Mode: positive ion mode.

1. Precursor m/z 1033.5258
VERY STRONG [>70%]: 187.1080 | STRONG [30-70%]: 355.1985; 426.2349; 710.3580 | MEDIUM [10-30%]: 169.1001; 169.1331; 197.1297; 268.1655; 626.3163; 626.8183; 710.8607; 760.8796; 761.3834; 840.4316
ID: Ion formula probably C50H81O22+. This ion alone may not settle the call. RT = 237 s

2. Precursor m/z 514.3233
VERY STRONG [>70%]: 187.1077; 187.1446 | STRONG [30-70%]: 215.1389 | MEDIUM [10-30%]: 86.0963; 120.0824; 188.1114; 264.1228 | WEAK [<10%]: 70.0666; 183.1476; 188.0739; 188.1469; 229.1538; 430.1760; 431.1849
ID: Ion formula probably C24H44N5O7+. The call may need more than this one scan. RT = 225 s

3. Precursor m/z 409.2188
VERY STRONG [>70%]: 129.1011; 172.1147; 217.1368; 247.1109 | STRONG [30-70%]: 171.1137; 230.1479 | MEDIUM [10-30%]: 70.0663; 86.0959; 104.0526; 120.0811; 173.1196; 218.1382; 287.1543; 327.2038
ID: Small ions: 120.0811 C8H10N+, 86.0959 C5H12N+. RT = 202 s

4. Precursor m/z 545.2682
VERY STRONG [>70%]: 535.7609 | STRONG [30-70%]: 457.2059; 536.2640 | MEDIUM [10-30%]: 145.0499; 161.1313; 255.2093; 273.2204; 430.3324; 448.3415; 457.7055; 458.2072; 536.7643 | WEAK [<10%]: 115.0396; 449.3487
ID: No confident match or formula. RT = 247 s

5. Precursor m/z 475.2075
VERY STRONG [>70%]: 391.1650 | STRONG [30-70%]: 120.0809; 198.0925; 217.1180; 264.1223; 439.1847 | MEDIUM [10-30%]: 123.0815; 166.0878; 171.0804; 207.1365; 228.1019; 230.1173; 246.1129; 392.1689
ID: Precursor loses 2 H2O to 439.1847. Fragments: 439.1847 C24H27N2O6+, 391.1650 C23H23N2O4+, 264.1223 C14H18NO4+, 228.1019 C14H14NO2+, 217.1180 C9H17N2O4+, 120.0809 C8H10N+. Ion formula probably C24H31N2O8+. RT = 216 s

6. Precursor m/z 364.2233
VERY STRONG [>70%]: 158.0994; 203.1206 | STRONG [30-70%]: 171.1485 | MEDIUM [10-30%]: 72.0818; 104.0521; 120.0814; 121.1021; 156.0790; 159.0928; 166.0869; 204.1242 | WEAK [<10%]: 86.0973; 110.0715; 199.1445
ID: Composition C19H30N3O4+; not identified further. A better scan would help confirm this. Much of the strong signal is not assigned to this ion. RT = 217 s

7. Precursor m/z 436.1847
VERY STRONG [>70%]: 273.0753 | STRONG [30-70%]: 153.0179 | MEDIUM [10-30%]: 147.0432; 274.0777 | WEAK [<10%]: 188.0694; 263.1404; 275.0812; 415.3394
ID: Ion formula probably C22H27N3NaO5+. This ion alone may not settle the call. RT = 240 s

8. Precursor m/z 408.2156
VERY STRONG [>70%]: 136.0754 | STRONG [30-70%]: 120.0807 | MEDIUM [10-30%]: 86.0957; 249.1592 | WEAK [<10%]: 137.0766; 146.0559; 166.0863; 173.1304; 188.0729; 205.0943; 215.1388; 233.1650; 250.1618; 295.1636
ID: Small ions: 136.0754 C8H10NO+, 120.0807 C8H10N+. RT = 229 s

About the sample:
Source given for the study: food metagenome
MS platform: maXis
Material: food and beverage
Extract: ethanol
Method: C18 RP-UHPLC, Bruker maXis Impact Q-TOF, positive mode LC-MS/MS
Dataset: Global Foodomics dataset 3500
MassIVE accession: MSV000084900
